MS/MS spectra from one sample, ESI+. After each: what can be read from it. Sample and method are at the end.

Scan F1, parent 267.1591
dominant, 70-100% | 98.9846
major, 30-70% | 95.0861 [C7H11+] / 109.0651 [C7H9O+] / 109.1015 [C8H13+] / 123.0806 / 209.1171
minor, 10-30% | 69.0707 [C5H9+] / 81.0706 [C6H9+] / 83.0861 [C6H11+] / 97.0653 [C6H9O+] / 107.0859 [C8H11+] / 111.0808 [C7H11O+] / 113.0600 [C6H9O2+] / 121.1014 / 137.0961 [C9H13O+] / 163.1116 / 169.0858 / 267.1574
What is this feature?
The ion is C15H23O4+. RT 13.6 min.

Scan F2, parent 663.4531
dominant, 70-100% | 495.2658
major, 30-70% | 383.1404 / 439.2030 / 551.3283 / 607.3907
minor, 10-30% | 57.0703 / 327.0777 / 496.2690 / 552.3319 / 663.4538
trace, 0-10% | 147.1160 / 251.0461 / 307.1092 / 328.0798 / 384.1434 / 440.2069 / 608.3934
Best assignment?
Tentative composition C42H64O4P+. This scan alone may not settle the call. RT 13.6 min.

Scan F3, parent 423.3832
dominant, 70-100% | 89.0603 / 109.1015 [C8H13+]
major, 30-70% | 57.0708 [C4H9+] / 69.0707 [C5H9+] / 71.0863 [C5H11+] / 83.0862 [C6H11+] / 95.0860 [C7H11+] / 97.1017 [C7H13+] / 123.1170 [C9H15+] / 133.0859 / 239.1486 / 405.3735 [C27H49O2+ loss of H2O]
minor, 10-30% | 81.0705 [C6H9+] / 85.1018 [C6H13+] / 111.1171 [C8H15+] / 121.1013 / 123.0806 / 151.1480
Which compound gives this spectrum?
Likely formula C27H50O3 ([M+H]+, ion C27H51O3+). RT 13.7 min.

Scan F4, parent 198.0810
dominant, 70-100% | 91.0549 / 198.0808 [precursor]
major, 30-70% | 123.0806 / 137.0961 [C7H11N3+•]
minor, 10-30% | 69.0707 / 81.0706 / 83.0863 / 93.0704 / 95.0861 / 97.0654 / 97.1017 / 107.0860 / 109.1016 / 111.0809 / 121.1015 / 139.0754 / 139.1117 / 158.1539
Best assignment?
Tentative composition C7H12N5S+. This spectrum alone may not be enough to confirm it. RT 13.7 min.
Candidates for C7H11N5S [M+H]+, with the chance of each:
- 2-N-cyclopropyl-6-methylsulfanyl-1,3,5-triazine-2,4-diamine, CSc1nc(N)nc(NC2CC2)n1 0.29
- 6-methylsulfanyl-2-N-prop-2-enyl-1,3,5-triazine-2,4-diamine, C=CCNc1nc(N)nc(SC)n1 0.04
- something else 0.67

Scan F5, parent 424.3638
dominant, 70-100% | 89.0603
major, 30-70% | 69.0707 [C5H9+] / 95.0860 [C7H11+] / 109.1015 [C8H13+] / 133.0860 / 239.1485
minor, 10-30% | 57.0708 [C4H9+] / 71.0863 [C5H11+] / 81.0706 [C6H9+] / 83.0862 [C6H11+] / 97.1017 [C7H13+] / 111.0808 [C7H11O+] / 121.1013 / 123.0806 / 123.1170 [C9H15+] / 137.0959 [C9H13O+] / 151.1481 [C11H19+] / 405.3738
Annotation?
[M+NH4]+ of C22H46O6; probably Laureth-5, CCCCCCCCCCCCOCCOCCOCCOCCOCCO or a near isomer. Likely class: Organooxygen compounds. RT 13.6 min.
Candidates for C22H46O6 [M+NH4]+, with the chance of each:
- Laureth-5, CCCCCCCCCCCCOCCOCCOCCOCCOCCO 0.18
- CCCCCCCCCCC(C)OCCOCCOCCOCCOCCO 0.08
- CCCCCCCCCC(CC)OCCOCCOCCOCCOCCO 0.05
- something else 0.69

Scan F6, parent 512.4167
dominant, 70-100% | 89.0605 [C4H9O2+]
major, 30-70% | 133.0862 / 327.2017 [C14H31O8+]
minor, 10-30% | 95.0863 [C7H11+] / 109.1018 [C8H13+] / 123.0809 / 177.1125 [C8H17O4+]
trace, 0-10% | 57.0709 [C4H9+] / 69.0707 [C5H9+] / 71.0865 [C5H11+] / 81.0707 [C6H9+] / 83.0863 [C6H11+] / 97.0654 [C6H9O+] / 99.0450 [C5H7O2+] / 107.0860 [C8H11+] / 121.1016 / 123.1171 [C9H15+] / 137.0959 [C9H13O+]
Annotation?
Likely formula C26H54O8 ([M+NH4]+, ion C26H58NO8+). Likely class: Organooxygen compounds. RT 13.6 min.
Candidates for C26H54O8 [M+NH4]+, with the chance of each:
- Dodecylheptaglycol, CCCCCCCCCCCCOCCOCCOCCOCCOCCOCCOCCO 0.30
- CCCCCCCCCCC(C)OCCOCCOCCOCCOCCOCCOCCO (in silico) 0.05
- something else 0.65

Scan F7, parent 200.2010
dominant, 70-100% | 200.2009 [precursor]
minor, 10-30% | 88.0764 [C4H10NO+] / 102.0919 [C5H12NO+ loss of C7H14] / 158.1541 [C9H20NO+ loss of C3H6] / 159.1169
trace, 0-10% | 57.0708 [C4H9+] / 59.0613 / 69.0707 [C5H9+] / 74.0972 [C4H12N+] / 81.0706 [C6H9+] / 95.0863 [C7H11+] / 97.0654 [C6H9O+] / 109.1016 [C8H13+ loss of C4H13NO] / 123.0808 / 145.1012 / 159.1575 / 171.1038 / 173.1328
What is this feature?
Likely formula C12H25NO ([M+H]+, ion C12H26NO+). RT 13.7 min.

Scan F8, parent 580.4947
dominant, 70-100% | 275.1644 [C17H23O3+]
major, 30-70% | 57.0709 [C4H9+] / 95.0862 [C7H11+] / 109.1018 [C8H13+] / 123.0809 / 149.0963 [C10H13O+] / 191.1069 [C12H15O2+] / 229.1590 [C16H21O+] / 247.1695 [C16H23O2+] / 293.1747 / 517.4619 [C34H61O3+ loss of CH5NO2]
minor, 10-30% | 69.0708 [C5H9+] / 83.0863 [C6H11+] / 107.0860 [C8H11+] / 123.1172 [C9H15+] / 201.1639 [C15H21+] / 257.1537 [C17H21O2+] / 311.1853 [C17H27O5+]
What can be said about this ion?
Likely formula C35H62O5 ([M+NH4]+, ion C35H66NO5+). RT 13.5 min.

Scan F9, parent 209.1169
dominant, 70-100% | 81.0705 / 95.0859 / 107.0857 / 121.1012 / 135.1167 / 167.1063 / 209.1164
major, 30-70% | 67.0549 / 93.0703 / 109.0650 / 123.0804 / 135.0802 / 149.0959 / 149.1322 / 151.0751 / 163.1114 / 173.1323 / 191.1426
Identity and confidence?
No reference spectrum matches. No formula scored well. Precursor loses C2H2O to 167.1063, CH2O2 to 163.1114, C2H4O2 to 149.0959, C2H2O3 to 135.1167. Low-mass fragments fit 107.0857 C8H11+, 95.0859 C7H11+, 93.0703 C7H9+, 81.0705 C6H9+, 67.0549 C5H7+. RT 13.5 min.

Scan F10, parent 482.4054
dominant, 70-100% | 89.0603
major, 30-70% | 133.0859 / 283.1747
minor, 10-30% | 177.1122
trace, 0-10% | 57.0708 [C4H9+] / 69.0707 [C5H9+] / 71.0864 [C5H11+] / 81.0705 [C6H9+] / 83.0861 [C6H11+] / 95.0860 [C7H11+] / 97.0652 [C6H9O+] / 107.0706 [C4H11O3+] / 107.0858 [C8H11+] / 109.1015 [C8H13+] / 121.1015 / 123.0805 / 123.1170 [C9H15+] / 195.1229 [C8H19O5+]
What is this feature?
Likely formula C25H52O7 ([M+NH4]+, ion C25H56NO7+). RT 13.6 min.
Candidates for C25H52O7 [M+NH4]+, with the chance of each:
- CCCCCCCCCCCCCOCCOCCOCCOCCOCCOCCO 0.13
- CCCCCCCCCCCC(C)OCCOCCOCCOCCOCCOCCO (in silico) 0.07
- something else 0.80

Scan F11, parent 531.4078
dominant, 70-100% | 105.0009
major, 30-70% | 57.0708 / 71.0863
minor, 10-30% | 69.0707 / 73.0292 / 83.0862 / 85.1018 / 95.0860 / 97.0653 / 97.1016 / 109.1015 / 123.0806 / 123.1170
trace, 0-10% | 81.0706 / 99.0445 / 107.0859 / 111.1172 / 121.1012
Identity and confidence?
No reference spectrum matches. Candidate ion formulas, none certain: C30H59O5S+ (score 0.30, explains 100%). Low-mass fragments fit 123.1170 C9H15+, 111.1172 C8H15+, 109.1015 C8H13+, 107.0859 C8H11+, 97.1016 C7H13+, 95.0860 C7H11+, 85.1018 C6H13+, 83.0862 C6H11+, 81.0706 C6H9+, 73.0292 C3H5O2+, 71.0863 C5H11+, 69.0707 C5H9+, 57.0708 C4H9+. RT 13.6 min.

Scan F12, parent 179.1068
dominant, 70-100% | 137.0962 [C9H13O+ loss of C2H2O] / 179.1067 [precursor]
minor, 10-30% | 95.0861 [C7H11+ loss of C4H4O2] / 109.1016 [C8H13+ loss of C3H2O2] / 119.0859 [C9H11+ loss of C2H4O2] / 121.0651 [C8H9O+ loss of C3H6O] / 121.1014 / 133.1013 / 161.0961 [C11H13O+ loss of H2O] / 162.1277
trace, 0-10% | 81.0706 [C6H9+ loss of C5H6O2] / 93.0705 [C7H9+ loss of C4H6O2] / 109.0652 [C7H9O+ loss of C4H6O] / 123.0807 / 123.1170 [C9H15+ loss of C2O2] / 136.0884 / 138.0912 / 151.1118 [C10H15O+ loss of CO]
What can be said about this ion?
Likely formula C11H14O2 ([M+H]+, ion C11H15O2+). Likely class: Organooxygen compounds. RT 13.7 min.
Candidates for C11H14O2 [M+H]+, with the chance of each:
- 3-acetyl-2,4,4-trimethylcyclohexa-2,5-dien-1-one, CC(=O)C1=C(C)C(=O)C=CC1(C)C 0.16
- 2,6-dimethyl-6-(2-oxopropyl)cyclohexa-2,4-dien-1-one, CC(=O)CC1(C)C=CC=C(C)C1=O 0.10
- 5-acetyl-4,6,6-trimethylcyclohexa-2,4-dien-1-one, CC(=O)C1=C(C)C=CC(=O)C1(C)C 0.07
- something else 0.67

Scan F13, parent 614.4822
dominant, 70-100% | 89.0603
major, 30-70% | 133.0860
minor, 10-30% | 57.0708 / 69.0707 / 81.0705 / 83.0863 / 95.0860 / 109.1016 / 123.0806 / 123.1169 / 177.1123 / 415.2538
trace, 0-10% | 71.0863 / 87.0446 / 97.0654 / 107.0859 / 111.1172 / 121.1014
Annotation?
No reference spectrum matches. No formula scored well. Low-mass fragments fit 123.1169 C9H15+, 111.1172 C8H15+, 109.1016 C8H13+, 107.0859 C8H11+, 95.0860 C7H11+, 89.0603 C4H9O2+, 87.0446 C4H7O2+, 83.0863 C6H11+, 81.0705 C6H9+, 71.0863 C5H11+, 69.0707 C5H9+, 57.0708 C4H9+. Often a marker: 89.0603 (polyethylene glycol unit); isomers are possible. RT 13.7 min.

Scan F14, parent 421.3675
dominant, 70-100% | 57.0708 [C4H9+] / 69.0707 [C5H9+] / 71.0863 [C5H11+] / 89.0603 / 109.1015 [C8H13+]
major, 30-70% | 81.0706 [C6H9+] / 83.0862 [C6H11+] / 85.1018 [C6H13+] / 95.0861 [C7H11+] / 97.0653 [C6H9O+] / 97.1017 [C7H13+] / 107.0859 [C8H11+] / 111.0808 [C7H11O+] / 121.1014 / 123.0807 / 123.1170 [C9H15+] / 133.0859 / 421.3688 [precursor]
Identity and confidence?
Likely formula C27H48O3 ([M+H]+, ion C27H49O3+). RT 13.7 min.

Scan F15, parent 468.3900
dominant, 70-100% | 89.0603
major, 30-70% | 133.0859 / 283.1749
minor, 10-30% | 69.0707 [C5H9+] / 81.0705 [C6H9+] / 95.0860 [C7H11+] / 109.1015 [C8H13+] / 123.0806 / 177.1121
trace, 0-10% | 57.0708 [C4H9+] / 71.0862 [C5H11+] / 83.0862 [C6H11+] / 97.0653 [C6H9O+] / 107.0857 [C8H11+] / 113.0598 [C6H9O2+] / 121.1013 / 123.1170 [C9H15+] / 137.0962 [C9H13O+]
Identity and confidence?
Likely formula C24H50O7 ([M+NH4]+, ion C24H54NO7+). Likely class: Organooxygen compounds. RT 13.6 min.
Candidates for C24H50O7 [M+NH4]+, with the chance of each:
- Hexaethylene glycol monododecyl ether, CCCCCCCCCCCCOCCOCCOCCOCCOCCOCCO 0.38
- CCCCCCCCCCC(C)OCCOCCOCCOCCOCCOCCO (in silico) 0.05
- something else 0.57

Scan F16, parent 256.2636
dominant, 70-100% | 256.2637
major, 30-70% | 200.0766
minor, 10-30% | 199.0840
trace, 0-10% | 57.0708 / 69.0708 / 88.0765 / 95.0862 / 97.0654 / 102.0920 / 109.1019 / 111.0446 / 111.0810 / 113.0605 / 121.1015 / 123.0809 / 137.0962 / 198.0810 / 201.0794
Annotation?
Tentative composition C16H34NO+. This scan alone may not settle the call. RT 13.5 min.

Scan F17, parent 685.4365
dominant, 70-100% | 685.4354 [precursor]
minor, 10-30% | 69.0707 [C5H9+] / 95.0861 [C7H11+] / 109.1017 [C8H13+] / 123.0808
trace, 0-10% | 55.0551 [C4H7+] / 57.0708 [C4H9+] / 71.0865 [C5H11+] / 81.0706 [C6H9+] / 83.0863 [C6H11+] / 85.1021 [C6H13+] / 97.0654 [C6H9O+] / 97.1017 [C7H13+] / 99.0446 / 107.0861 [C8H11+] / 113.0600 / 121.1012 / 123.1170 [C9H15+]
What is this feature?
Likely Tris(2,4-di-tert-butylphenyl)phosphate, CC(C)(C)c1ccc(OP(=O)(Oc2ccc(C(C)(C)C)cc2C(C)(C)C)Oc2ccc(C(C)(C)C)cc2C(C)(C)C)c(C(C)(C)C)c1 (C42H63O4P, [M+Na]+). Likely class: Organic phosphoric acids and derivatives. This ion alone may not settle the call. RT 13.7 min.

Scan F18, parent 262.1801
dominant, 70-100% | 262.1803 [precursor]
minor, 10-30% | 58.0661 [C3H8N+]
trace, 0-10% | 57.0708 [C4H9+] / 81.0706 [C6H9+] / 95.0862 [C7H11+] / 107.0859 [C8H11+] / 109.1016 [C8H13+] / 119.0859 [C9H11+] / 121.1015 / 123.0807 / 123.1170 [C9H15+] / 133.1012 / 137.0963 [C9H13O+] / 149.0598 [C9H9O2+] / 161.0959 / 189.0909 / 205.1226 [C13H17O2+ loss of C3H7N] / 245.1535
What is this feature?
Tentative composition C16H24NO2+. This scan alone may not settle the call. RT 13.7 min.

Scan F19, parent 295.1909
dominant, 70-100% | 95.0862 [C7H11+] / 109.1017 [C8H13+] / 123.0808
major, 30-70% | 57.0709 [C4H9+] / 69.0708 [C5H9+] / 74.0609 / 81.0707 [C6H9+] / 83.0864 [C6H11+] / 97.0654 [C6H9O+] / 99.0447 [C5H7O2+] / 107.0861 [C8H11+] / 121.1016 / 123.1172 [C9H15+] / 135.1172 [C10H15+] / 137.0962 [C9H13O+] / 149.1327 [C11H17+] / 237.1103
minor, 10-30% | 67.0552 [C5H7+]
Annotation?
Likely formula C17H26O4 ([M+H]+, ion C17H27O4+). RT 13.6 min.

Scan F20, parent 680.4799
dominant, 70-100% | 495.2662 [C30H40O4P+]
major, 30-70% | 439.2033 [C26H32O4P+] / 551.3290 [C34H48O4P+] / 607.3909 / 663.4538 [C42H64O4P+ loss of NH3]
minor, 10-30% | 57.0709 [C4H9+] / 95.0861 [C7H11+] / 109.1017 [C8H13+] / 383.1404 / 496.2700
trace, 0-10% | 69.0707 [C5H9+] / 97.0654 [C6H9O+] / 123.0808 / 327.0780 / 440.2069 / 552.3336 / 608.3958 / 664.4570
What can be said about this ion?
Likely Tris(2,4-di-tert-butylphenyl)phosphate, CC(C)(C)c1ccc(OP(=O)(Oc2ccc(C(C)(C)C)cc2C(C)(C)C)Oc2ccc(C(C)(C)C)cc2C(C)(C)C)c(C(C)(C)C)c1 (C42H63O4P, [M+NH4]+). Likely class: Organic phosphoric acids and derivatives. RT 13.7 min.
Candidates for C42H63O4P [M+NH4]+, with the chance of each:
- Tris(2,4-di-tert-butylphenyl)phosphate, CC(C)(C)c1ccc(OP(=O)(Oc2ccc(C(C)(C)C)cc2C(C)(C)C)Oc2ccc(C(C)(C)C)cc2C(C)(C)C)c(C(C)(C)C)c1 0.83
- something else 0.17

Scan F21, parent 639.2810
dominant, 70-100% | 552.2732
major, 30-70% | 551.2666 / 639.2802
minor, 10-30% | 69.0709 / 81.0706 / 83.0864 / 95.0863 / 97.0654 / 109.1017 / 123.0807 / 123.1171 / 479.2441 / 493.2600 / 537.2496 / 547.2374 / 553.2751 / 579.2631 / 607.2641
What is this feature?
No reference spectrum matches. Candidate ion formulas, none certain: C35H43O11+ (score 0.73, explains 91%). The first would be C35H42O11 as [M+H]+. Under C35H43O11+: fragment formulas: 579.2631 C33H39O9+, 551.2666 C32H39O8+, 547.2374 C32H35O8+, 537.2496 C31H37O8+, 493.2600 C30H37O6+, 479.2441 C29H35O6+, 123.1171 C9H15+, 109.1017 C8H13+, 97.0654 C6H9O+, 95.0863 C7H11+, 83.0864 C6H11+, 81.0706 C6H9+, 69.0709 C5H9+. RT 13.5 min.

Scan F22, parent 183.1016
dominant, 70-100% | 123.0806
major, 30-70% | 95.0860 [C7H11+ loss of C3H4O3] / 113.9639
minor, 10-30% | 109.1015 [C8H13+ loss of C2H2O3] / 113.0600 [C6H9O2+ loss of C4H6O] / 118.9676 / 124.0839 / 131.9742 / 137.0960 [C9H13O+ loss of CH2O2] / 159.9691 / 183.1015 [precursor]
trace, 0-10% | 81.0706 [C6H9+] / 119.0857 [C9H11+ loss of CH2O2 + H2O] / 123.1168 / 125.0598 [C7H9O2+ loss of C3H6O] / 125.0961 [C8H13O+ loss of C2H2O2] / 141.9832 / 165.0908
What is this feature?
Likely formula C10H14O3 ([M+H]+, ion C10H15O3+). RT 13.7 min.

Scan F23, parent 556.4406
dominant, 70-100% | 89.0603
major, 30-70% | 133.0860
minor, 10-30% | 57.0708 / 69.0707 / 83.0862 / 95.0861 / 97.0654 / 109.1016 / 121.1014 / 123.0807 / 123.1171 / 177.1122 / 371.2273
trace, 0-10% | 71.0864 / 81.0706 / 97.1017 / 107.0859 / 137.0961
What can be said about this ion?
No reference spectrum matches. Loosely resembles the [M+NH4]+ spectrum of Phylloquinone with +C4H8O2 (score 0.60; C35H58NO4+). No formula scored well. Low-mass fragments fit 123.1171 C9H15+, 109.1016 C8H13+, 107.0859 C8H11+, 97.1017 C7H13+, 95.0861 C7H11+, 89.0603 C4H9O2+, 83.0862 C6H11+, 81.0706 C6H9+, 71.0864 C5H11+, 69.0707 C5H9+, 57.0708 C4H9+. Often a marker: 89.0603 (polyethylene glycol unit); isomers are possible. RT 13.7 min.

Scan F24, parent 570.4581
dominant, 70-100% | 89.0603 [C4H9O2+]
major, 30-70% | 133.0859
minor, 10-30% | 95.0860 [C7H11+] / 109.1015 [C8H13+] / 177.1121 [C8H17O4+] / 371.2270
trace, 0-10% | 57.0708 [C4H9+] / 69.0707 [C5H9+] / 71.0863 [C5H11+] / 81.0706 [C6H9+] / 83.0861 [C6H11+] / 87.0446 [C4H7O2+] / 97.0652 [C6H9O+] / 107.0858 [C8H11+] / 113.0597 [C6H9O2+] / 121.1014 / 123.0806 / 123.1170 [C9H15+]
What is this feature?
Likely formula C29H60O9 ([M+NH4]+, ion C29H64NO9+). Likely class: Organooxygen compounds. RT 13.6 min.
Candidates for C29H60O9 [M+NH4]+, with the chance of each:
- CCCCCCCCCCCC(C)OCCOCCOCCOCCOCCOCCOCCOCCO 0.26
- CCCCCCCCCCCCCOCCOCCOCCOCCOCCOCCOCCOCCO 0.14
- CCCCCCCCCCC(CC)OCCOCCOCCOCCOCCOCCOCCOCCO (in silico) 0.04
- CCCCCCC(CCCCCC)OCCOCCOCCOCCOCCOCCOCCOCCO (in silico) 0.03
- something else 0.53

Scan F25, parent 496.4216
dominant, 70-100% | 89.0604
major, 30-70% | 133.0861 / 283.1753 [C12H27O7+]
minor, 10-30% | 69.0707 [C5H9+] / 95.0861 [C7H11+] / 109.1016 [C8H13+] / 123.0808 / 177.1124
trace, 0-10% | 57.0708 [C4H9+] / 71.0864 [C5H11+] / 81.0707 [C6H9+] / 83.0863 [C6H11+] / 97.0654 [C6H9O+] / 97.1016 [C7H13+] / 99.0447 [C5H7O2+] / 107.0861 [C8H11+] / 121.1015 / 123.1171 [C9H15+]
Annotation?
Tentative composition C26H58NO7+. RT 13.7 min.
Candidates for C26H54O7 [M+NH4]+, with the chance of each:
- 3,6,9,12,15,18-Hexaoxadotriacontan-1-ol, CCCCCCCCCCCCCCOCCOCCOCCOCCOCCOCCO 0.41
- something else 0.59

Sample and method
Source given for the study: environmental samples
Method: laboratory 12
Extract: PPL solid-phase extraction
Material: algae extract 45% in marine DOM
Project: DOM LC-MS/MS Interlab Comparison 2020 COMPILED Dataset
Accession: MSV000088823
